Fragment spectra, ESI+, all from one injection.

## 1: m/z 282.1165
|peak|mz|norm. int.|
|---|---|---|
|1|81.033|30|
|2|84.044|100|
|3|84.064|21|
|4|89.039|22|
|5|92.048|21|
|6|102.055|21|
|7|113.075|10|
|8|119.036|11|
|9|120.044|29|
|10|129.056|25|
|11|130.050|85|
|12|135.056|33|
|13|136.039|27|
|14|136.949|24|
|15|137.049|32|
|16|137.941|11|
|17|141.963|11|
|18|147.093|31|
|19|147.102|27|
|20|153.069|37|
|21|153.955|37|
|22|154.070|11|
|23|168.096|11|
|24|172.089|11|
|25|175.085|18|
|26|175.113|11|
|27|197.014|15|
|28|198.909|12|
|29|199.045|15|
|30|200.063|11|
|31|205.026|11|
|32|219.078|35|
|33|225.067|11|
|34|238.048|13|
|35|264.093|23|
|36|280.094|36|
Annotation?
By mass alone: 102.055 C4H8NO2+. tR 1.9 min.

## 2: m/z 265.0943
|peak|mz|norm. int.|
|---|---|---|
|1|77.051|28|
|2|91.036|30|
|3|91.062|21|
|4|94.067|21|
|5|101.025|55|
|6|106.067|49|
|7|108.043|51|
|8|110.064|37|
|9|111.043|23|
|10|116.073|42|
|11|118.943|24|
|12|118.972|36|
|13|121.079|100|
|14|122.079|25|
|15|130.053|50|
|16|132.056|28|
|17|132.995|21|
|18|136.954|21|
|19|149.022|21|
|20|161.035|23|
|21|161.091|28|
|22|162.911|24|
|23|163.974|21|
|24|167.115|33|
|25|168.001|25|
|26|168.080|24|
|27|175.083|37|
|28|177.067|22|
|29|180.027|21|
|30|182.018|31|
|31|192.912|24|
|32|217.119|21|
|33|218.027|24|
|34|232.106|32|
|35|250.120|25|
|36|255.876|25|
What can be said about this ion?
Precursor loses H3PO4 to 167.115. By mass alone: 94.067 C6H8N+. tR 2.0 min.

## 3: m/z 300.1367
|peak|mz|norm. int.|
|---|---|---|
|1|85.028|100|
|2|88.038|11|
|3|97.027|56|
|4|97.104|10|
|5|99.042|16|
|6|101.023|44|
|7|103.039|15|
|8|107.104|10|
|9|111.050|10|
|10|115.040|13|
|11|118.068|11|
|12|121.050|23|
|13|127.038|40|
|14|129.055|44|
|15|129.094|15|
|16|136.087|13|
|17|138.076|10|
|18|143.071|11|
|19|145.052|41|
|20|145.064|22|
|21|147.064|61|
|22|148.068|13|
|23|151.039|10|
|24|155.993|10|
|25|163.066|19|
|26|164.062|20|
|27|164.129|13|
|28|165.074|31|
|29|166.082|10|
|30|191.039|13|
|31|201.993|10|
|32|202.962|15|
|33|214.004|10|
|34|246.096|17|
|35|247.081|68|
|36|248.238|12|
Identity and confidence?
By mass alone: 103.039 C4H7O3+, 88.038 C3H6NO2+. tR 2.0 min.

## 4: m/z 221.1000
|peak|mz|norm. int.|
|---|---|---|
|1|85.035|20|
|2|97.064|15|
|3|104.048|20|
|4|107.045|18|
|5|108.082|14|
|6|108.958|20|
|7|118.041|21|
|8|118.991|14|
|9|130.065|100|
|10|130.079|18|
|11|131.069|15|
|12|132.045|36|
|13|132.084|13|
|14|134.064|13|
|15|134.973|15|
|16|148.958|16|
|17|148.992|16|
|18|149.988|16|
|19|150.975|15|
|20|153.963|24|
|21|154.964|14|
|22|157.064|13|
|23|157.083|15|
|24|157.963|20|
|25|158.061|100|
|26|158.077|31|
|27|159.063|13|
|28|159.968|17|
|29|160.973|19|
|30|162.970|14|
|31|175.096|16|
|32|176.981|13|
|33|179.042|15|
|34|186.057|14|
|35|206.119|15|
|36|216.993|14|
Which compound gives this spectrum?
Precursor loses CH2O2 + H2O to 157.083. tR 2.1 min.

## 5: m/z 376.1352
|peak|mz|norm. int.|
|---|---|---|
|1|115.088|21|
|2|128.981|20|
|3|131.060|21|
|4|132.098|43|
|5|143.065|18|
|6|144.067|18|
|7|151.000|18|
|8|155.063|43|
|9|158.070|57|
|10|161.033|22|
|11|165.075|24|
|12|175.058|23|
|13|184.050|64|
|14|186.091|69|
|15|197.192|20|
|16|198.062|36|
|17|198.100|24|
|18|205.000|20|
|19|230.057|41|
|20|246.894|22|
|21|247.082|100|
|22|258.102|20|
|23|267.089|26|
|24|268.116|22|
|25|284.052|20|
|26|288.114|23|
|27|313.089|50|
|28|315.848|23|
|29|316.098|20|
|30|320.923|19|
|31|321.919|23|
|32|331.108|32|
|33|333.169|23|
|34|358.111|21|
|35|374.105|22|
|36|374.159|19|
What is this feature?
Ranked ion formulas (unconfirmed): C18H22N3O4S+ 0.46. Precursor loses CH3NO to 331.108. By mass alone: 115.088 C5H11N2O+. tR 2.2 min.

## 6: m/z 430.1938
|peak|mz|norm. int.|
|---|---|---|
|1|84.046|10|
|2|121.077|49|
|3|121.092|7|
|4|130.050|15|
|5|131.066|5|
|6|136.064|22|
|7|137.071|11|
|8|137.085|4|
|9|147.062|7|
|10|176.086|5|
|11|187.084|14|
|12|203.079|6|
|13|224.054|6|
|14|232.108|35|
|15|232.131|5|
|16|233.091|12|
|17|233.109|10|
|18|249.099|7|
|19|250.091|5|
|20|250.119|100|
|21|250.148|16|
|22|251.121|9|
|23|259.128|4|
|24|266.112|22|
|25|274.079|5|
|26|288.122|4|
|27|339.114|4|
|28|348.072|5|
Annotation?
Not annotated. tR 2.3 min.

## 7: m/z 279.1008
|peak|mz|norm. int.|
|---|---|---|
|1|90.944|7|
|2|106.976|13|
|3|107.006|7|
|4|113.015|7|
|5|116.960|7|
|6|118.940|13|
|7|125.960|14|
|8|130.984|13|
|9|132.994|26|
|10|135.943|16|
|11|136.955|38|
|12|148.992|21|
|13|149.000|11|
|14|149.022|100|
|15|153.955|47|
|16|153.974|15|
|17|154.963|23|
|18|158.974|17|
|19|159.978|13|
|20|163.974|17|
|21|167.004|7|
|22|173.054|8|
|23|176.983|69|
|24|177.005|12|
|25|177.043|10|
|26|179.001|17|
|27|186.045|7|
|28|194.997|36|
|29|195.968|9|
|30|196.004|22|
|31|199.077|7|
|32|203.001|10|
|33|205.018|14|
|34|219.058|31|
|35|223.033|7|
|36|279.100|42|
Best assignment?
Reads as metal adduct ion. tR 2.4 min.

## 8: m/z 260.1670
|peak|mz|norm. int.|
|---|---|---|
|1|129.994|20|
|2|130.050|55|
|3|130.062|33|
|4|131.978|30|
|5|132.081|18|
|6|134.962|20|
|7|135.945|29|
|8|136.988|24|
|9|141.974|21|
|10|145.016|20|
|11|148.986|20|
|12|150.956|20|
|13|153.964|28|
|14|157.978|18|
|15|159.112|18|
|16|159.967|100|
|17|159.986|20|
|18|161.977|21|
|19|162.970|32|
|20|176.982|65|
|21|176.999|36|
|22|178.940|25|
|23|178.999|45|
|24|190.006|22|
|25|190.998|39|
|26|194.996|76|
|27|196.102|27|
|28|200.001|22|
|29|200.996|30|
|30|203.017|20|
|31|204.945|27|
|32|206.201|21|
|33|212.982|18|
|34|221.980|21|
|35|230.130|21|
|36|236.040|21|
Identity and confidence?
No annotation. tR 2.6 min.

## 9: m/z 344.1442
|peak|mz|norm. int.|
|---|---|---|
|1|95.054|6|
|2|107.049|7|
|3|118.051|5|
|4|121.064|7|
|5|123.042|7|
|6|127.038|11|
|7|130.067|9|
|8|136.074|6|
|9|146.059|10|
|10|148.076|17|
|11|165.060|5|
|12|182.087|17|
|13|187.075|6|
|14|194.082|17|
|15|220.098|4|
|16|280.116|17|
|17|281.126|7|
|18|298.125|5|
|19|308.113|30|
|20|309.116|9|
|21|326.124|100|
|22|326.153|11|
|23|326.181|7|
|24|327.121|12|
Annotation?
Ranked ion formulas (unconfirmed): C12H26NO8S+ 0.09. Precursor loses C6H10O5 to 182.087. tR 2.7 min.

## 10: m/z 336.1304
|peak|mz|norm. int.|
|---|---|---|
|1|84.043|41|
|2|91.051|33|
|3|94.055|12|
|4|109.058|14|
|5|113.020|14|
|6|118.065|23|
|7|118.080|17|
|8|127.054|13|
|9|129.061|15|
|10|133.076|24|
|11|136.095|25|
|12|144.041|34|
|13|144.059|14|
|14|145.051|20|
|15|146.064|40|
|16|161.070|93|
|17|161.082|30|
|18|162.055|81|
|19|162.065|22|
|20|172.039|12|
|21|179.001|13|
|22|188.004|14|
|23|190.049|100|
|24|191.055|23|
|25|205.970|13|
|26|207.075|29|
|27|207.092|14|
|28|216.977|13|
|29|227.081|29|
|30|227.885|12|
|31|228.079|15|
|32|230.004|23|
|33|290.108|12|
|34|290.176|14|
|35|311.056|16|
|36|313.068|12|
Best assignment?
By mass alone: 136.095 C5H14NO3+. tR 2.8 min.

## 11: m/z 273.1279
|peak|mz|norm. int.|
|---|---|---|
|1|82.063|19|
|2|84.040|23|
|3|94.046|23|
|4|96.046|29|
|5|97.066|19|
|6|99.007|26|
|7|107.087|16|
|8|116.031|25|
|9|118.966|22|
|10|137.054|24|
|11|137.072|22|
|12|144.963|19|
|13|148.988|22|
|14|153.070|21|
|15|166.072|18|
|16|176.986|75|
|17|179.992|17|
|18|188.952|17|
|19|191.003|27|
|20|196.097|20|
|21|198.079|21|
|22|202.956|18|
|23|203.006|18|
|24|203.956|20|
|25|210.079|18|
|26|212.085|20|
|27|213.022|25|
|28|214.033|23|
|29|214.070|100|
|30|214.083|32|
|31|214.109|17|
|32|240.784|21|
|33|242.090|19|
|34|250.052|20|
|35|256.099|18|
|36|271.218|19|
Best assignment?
Precursor loses NH3 to 256.099. By mass alone: 107.087 C8H11+. tR 2.8 min.

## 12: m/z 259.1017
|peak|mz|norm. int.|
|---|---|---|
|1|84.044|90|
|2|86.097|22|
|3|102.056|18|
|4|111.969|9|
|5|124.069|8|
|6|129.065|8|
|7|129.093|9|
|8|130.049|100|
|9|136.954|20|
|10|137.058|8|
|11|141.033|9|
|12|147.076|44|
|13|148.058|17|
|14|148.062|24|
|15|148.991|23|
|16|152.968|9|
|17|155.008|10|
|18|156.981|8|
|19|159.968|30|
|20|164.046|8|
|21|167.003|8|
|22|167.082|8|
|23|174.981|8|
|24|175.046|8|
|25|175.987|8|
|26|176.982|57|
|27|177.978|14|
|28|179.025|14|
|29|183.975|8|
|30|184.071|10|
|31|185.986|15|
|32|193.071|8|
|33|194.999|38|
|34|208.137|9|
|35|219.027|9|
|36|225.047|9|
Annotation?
By mass alone: 129.093 C7H13O2+, 102.056 C4H8NO2+. tR 2.9 min.

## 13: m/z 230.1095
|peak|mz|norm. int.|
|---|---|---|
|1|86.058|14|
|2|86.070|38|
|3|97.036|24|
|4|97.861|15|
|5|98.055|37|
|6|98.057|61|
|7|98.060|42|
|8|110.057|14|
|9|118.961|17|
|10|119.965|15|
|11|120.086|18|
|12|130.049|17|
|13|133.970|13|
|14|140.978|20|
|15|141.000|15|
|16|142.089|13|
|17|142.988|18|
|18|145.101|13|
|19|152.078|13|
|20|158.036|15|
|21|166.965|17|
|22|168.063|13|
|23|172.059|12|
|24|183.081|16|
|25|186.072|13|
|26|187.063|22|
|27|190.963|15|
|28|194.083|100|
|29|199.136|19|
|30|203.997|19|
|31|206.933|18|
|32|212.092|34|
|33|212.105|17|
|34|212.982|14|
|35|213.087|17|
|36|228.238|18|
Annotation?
By mass alone: 86.058 C4H8NO+. tR 2.9 min.

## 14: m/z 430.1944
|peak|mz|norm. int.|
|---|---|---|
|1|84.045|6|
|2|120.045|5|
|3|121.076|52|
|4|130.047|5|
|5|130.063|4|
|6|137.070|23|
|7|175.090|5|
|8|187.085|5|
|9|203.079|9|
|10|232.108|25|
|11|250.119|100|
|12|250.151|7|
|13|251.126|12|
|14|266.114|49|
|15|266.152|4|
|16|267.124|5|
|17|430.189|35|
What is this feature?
By mass alone: 84.045 C4H6NO+. tR 3.1 min.

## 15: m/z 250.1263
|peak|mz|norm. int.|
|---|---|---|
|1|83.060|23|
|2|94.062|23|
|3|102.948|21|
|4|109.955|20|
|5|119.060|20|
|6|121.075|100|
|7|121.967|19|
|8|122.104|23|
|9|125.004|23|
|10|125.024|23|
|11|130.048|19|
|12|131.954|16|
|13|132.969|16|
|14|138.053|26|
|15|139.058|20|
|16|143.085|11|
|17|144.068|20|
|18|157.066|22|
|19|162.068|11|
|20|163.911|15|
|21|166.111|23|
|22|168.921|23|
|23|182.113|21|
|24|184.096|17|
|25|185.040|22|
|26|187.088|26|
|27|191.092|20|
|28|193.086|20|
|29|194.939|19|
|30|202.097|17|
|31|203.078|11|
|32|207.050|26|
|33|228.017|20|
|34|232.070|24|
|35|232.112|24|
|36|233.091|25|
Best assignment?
Ranked ion formulas (unconfirmed): C9H20N3O3S+ 0.10. Precursor loses H2O to 232.112. tR 3.1 min.
